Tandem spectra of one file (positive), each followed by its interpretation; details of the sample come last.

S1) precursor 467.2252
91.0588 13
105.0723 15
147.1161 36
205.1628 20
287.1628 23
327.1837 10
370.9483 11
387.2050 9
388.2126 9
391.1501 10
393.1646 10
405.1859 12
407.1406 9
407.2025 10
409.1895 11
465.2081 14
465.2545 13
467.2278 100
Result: Precursor loses C2H4O2 to 407.2025, C6H12O6 to 287.1628. Fragments with one fitting formula: 147.1161 C11H15+. Formula: undetermined. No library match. RT = 5.0 min

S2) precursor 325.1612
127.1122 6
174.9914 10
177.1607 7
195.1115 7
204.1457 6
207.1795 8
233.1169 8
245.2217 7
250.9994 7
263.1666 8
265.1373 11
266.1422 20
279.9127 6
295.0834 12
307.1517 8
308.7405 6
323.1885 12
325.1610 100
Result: Ion formula probably C15H26NaO6+. This scan alone may not settle the call. RT = 5.1 min

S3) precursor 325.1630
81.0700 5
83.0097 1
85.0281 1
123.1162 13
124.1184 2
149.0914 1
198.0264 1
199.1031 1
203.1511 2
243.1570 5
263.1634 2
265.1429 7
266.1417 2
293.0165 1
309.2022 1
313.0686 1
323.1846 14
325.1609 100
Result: Ion formula probably C15H26NaO6+. This scan alone may not settle the call. RT = 5.1 min.
Peaks:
- 81.0700 = C6H9+
- 83.0097 = C2H4NaO2+
- 85.0281 = C4H5O2+
- 123.1162 = C9H15+
- 243.1570 = C11H24NaO4+ (C4H2O2 lost)
- 265.1429 = C15H21O4+ (H5NaO2 lost)
- 325.1609 = precursor

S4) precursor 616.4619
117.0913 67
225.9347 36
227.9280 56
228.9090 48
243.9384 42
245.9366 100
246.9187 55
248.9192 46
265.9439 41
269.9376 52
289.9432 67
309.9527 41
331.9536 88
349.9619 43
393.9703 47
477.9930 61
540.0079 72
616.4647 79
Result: Ion formula probably C30H66NO11+. This scan alone may not settle the call. Much of the strong signal is not assigned to this ion. RT = 5.1 min

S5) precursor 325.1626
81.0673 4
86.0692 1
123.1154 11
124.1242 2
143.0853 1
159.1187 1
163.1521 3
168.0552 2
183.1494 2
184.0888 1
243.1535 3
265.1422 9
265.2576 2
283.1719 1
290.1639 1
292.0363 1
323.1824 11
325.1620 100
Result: Ion formula probably C15H26NaO6+. This scan alone may not settle the call. RT = 5.1 min

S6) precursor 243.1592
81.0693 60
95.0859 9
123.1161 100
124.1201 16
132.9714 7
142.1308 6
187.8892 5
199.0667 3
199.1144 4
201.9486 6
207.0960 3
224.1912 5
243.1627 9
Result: Likely formula C13H22O4 ([M+H]+, ion C13H23O4+). This scan alone may not settle the call. RT = 5.1 min.
Peaks:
- 81.0693 = C6H9+
- 95.0859 = C7H11+
- 123.1161 = C9H15+

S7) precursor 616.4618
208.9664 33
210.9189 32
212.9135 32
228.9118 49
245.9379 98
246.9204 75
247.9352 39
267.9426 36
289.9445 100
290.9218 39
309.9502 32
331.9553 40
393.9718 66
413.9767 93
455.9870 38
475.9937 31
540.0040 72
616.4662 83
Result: Ion formula probably C30H66NO11+. This scan alone may not settle the call. Much of the strong signal is not assigned to this ion. RT = 5.1 min

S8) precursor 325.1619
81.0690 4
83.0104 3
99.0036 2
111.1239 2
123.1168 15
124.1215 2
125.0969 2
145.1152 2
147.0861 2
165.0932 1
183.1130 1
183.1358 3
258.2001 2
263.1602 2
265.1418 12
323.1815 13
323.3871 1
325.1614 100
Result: Ion formula probably C15H26NaO6+. This scan alone may not settle the call. RT = 5.2 min.
Peaks:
- 81.0690 = C6H9+
- 83.0104 = C2H4NaO2+
- 123.1168 = C9H15+
- 183.1358 = C9H20NaO2+
- 263.1602 = C14H24NaO3+ (CH2O3 lost)
- 325.1614 = precursor

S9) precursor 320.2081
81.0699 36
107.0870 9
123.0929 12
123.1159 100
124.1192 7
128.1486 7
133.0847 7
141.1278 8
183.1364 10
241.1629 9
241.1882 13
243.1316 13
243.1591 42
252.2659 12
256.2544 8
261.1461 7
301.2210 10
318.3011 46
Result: Ion formula probably C15H30NO6+. This scan alone may not settle the call. RT = 5.2 min.
Peaks:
- 81.0699 = C6H9+
- 123.1159 = C9H15+
- 141.1278 = C9H17O+
- 183.1364 = C11H19O2+
- 243.1591 = C13H23O4+ (C2H7NO2 lost)

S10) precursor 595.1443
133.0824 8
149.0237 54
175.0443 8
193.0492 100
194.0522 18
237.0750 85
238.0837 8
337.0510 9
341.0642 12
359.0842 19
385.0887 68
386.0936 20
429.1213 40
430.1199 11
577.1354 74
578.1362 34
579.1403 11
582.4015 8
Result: [M+H]+ of C30H26O13; best candidate, uncertain: O=C(O)c1ccc(C(=O)OCCOC(=O)c2ccc(C(=O)OCCOC(=O)c3ccc(C(=O)OCCO)cc3)cc2)cc1. RT = 5.2 min.
Structure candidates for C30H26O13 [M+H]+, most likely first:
- 58% O=C(O)c1ccc(C(=O)OCCOC(=O)c2ccc(C(=O)OCCOC(=O)c3ccc(C(=O)OCCO)cc3)cc2)cc1
- 42% not listed
Peaks:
- 149.0237 = C8H5O3+
- 193.0492 = C10H9O4+
- 237.0750 = C12H13O5+
- 341.0642 = C18H13O7+
- 385.0887 = C20H17O8+
- 430.1199 = C29H18O4+•
- 577.1354 = C30H25O12+ (H2O lost)

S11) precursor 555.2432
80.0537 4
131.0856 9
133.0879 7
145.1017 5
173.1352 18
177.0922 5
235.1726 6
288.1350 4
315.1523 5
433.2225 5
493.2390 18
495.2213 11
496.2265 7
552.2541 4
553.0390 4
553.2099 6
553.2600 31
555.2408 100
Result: Ion formula probably C25H40NaO12+. This scan alone may not settle the call. RT = 5.2 min

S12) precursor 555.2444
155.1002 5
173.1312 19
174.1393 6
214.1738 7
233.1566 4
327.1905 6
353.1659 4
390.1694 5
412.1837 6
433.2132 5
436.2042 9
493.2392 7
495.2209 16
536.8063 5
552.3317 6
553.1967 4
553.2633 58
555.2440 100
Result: Ion formula probably C25H40NaO12+. This scan alone may not settle the call. RT = 5.2 min.
Peaks:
- 173.1312 = C13H17+
- 174.1393 = C13H18+•
- 327.1905 = C19H28NaO3+
- 436.2042 = C21H33NaO8+•
- 493.2392 = C24H38NaO9+ (CH2O3 lost)
- 555.2440 = precursor

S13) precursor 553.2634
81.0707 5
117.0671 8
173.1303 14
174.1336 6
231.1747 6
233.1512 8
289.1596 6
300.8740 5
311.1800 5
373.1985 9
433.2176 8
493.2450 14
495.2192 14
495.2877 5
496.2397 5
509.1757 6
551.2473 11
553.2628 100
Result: Ion formula probably C26H42NaO11+. This scan alone may not settle the call. RT = 5.2 min.
Peaks:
- 81.0707 = C6H9+
- 231.1747 = C16H23O+
- 233.1512 = C13H22NaO2+
- 289.1596 = C21H21O+
- 373.1985 = C20H30NaO5+
- 433.2176 = C22H34NaO7+
- 493.2450 = C26H37O9+ (H5NaO2 lost)
- 553.2628 = precursor

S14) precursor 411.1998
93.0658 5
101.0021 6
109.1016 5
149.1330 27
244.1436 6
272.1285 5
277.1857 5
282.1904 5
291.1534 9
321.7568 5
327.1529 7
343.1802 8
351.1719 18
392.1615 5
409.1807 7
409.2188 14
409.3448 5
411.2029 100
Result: Fragments with one fitting formula: 149.1330 C11H17+, 109.1016 C8H13+. Formula: undetermined. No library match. RT = 5.2 min

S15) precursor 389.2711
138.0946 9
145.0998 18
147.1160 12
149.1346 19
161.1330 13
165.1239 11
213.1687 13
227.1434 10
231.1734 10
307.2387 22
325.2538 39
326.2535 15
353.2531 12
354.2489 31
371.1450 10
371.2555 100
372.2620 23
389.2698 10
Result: Ion formula probably C24H37O4+. This scan alone may not settle the call. RT = 5.3 min.
Structure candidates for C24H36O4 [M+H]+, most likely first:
- 26% 3,12-Diketocholanic acid, CC(CCC(=O)O)C1CCC2C3CCC4CC(=O)CCC4(C)C3CC(=O)C12C
- 3% 7alpha-hydroxy-3-oxochol-4-en-24-oate, CC(CCC(=O)O)C1CCC2C3C(O)CC4=CC(=O)CCC4(C)C3CCC12C
- 71% not listed
Peaks:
- 147.1160 = C11H15+
- 161.1330 = C12H17+
- 227.1434 = C16H19O+
- 231.1734 = C16H23O+
- 325.2538 = C23H33O+ (CH2O2 + H2O lost)
- 371.2555 = C24H35O3+ (H2O lost)
- 389.2698 = precursor

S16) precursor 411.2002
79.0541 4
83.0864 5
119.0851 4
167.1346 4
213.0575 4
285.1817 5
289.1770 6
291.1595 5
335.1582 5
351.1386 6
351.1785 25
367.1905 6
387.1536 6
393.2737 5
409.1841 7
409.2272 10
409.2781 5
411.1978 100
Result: Ion formula probably C19H32NaO8+. This scan alone may not settle the call. RT = 5.3 min

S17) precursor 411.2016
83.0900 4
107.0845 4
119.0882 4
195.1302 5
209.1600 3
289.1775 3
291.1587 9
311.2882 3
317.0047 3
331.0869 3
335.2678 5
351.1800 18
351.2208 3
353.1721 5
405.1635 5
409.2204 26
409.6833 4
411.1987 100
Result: Precursor loses C2H4O2 to 351.1800. Fragments with one fitting formula: 107.0845 C8H11+. Formula: undetermined. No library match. RT = 5.3 min

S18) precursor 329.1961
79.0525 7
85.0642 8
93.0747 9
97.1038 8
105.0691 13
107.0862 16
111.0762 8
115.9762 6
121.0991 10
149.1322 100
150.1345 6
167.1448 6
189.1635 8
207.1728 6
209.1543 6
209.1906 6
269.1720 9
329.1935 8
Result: Likely formula C17H28O6 ([M+H]+, ion C17H29O6+). This scan alone may not settle the call. RT = 5.3 min.
Peaks:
- 85.0642 = C5H9O+
- 105.0691 = C8H9+
- 107.0862 = C8H11+
- 149.1322 = C11H17+
- 189.1635 = C14H21+
- 207.1728 = C14H23O+
- 209.1543 = C13H21O2+
- 209.1906 = C14H25O+
- 329.1935 = precursor

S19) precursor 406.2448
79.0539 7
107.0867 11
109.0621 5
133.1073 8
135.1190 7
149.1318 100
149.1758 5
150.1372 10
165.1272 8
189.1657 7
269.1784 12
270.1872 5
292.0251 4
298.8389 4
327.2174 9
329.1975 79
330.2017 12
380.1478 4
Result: Ion formula probably C19H36NO8+. This scan alone may not settle the call. RT = 5.3 min.
Peaks:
- 79.0539 = C6H7+
- 149.1318 = C11H17+
- 165.1272 = C11H17O+
- 269.1784 = C18H23NO+•
- 327.2174 = C18H31O5+ (CH5NO3 lost)

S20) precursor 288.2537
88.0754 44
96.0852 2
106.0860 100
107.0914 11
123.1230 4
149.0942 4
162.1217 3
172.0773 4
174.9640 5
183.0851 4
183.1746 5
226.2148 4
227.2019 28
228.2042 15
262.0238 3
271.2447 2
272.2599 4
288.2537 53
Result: [M+H]+ of C16H33NO3; a weak lead is Lauryl diethanolamide, CCCCCCCCCCCC(=O)N(CCO)CCO or something close to it. This scan alone may not settle the call. RT = 5.4 min.
Structure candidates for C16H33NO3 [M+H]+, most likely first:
- 54% Lauryl diethanolamide, CCCCCCCCCCCC(=O)N(CCO)CCO
- 46% not listed
Peaks:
- 88.0754 = C4H10NO+
- 106.0860 = C4H12NO2+
- 183.1746 = C12H23O+
- 288.2537 = precursor

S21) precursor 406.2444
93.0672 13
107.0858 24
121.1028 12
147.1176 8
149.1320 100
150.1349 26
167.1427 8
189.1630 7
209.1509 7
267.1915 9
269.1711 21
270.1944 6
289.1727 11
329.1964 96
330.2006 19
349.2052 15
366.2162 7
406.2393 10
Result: Ion formula probably C19H36NO8+. This scan alone may not settle the call. RT = 5.4 min.
Peaks:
- 107.0858 = C8H11+
- 149.1320 = C11H17+
- 167.1427 = C11H19O+
- 189.1630 = C14H21+
- 329.1964 = C17H29O6+ (C2H7NO2 lost)
- 406.2393 = precursor

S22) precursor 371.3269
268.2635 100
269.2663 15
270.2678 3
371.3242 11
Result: Ion formula probably C21H43N2O3+. RT = 5.4 min.
Peaks:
- 268.2635 = C17H34NO+
- 371.3242 = precursor

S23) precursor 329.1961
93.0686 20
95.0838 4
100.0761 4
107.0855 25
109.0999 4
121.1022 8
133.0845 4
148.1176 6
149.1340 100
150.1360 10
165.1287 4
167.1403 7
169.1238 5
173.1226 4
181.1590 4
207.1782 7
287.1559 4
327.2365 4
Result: Composition C17H29O6+; not identified further. This scan alone may not settle the call. RT = 5.4 min

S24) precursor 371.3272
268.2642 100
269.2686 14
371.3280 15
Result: Ion formula probably C21H43N2O3+. RT = 5.4 min.
Peaks:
- 268.2642 = C17H34NO+
- 371.3280 = precursor

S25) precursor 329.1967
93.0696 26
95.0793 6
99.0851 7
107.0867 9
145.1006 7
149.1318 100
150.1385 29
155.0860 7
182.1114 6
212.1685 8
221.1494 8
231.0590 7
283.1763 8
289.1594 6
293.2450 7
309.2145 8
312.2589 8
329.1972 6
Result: Likely formula C17H28O6 ([M+H]+, ion C17H29O6+). This scan alone may not settle the call. RT = 5.4 min.
Peaks:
- 93.0696 = C7H9+
- 145.1006 = C11H13+
- 149.1318 = C11H17+
- 155.0860 = C12H11+
- 329.1972 = precursor

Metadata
Organism or sample type: Homo sapiens
Instrument: maXis
Study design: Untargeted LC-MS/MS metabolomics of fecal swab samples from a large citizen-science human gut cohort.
Material: feces
Clinical group: unhealthy (not otherwise specified)
Extract: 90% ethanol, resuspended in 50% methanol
Title: AmericanGut3K dataset
Repository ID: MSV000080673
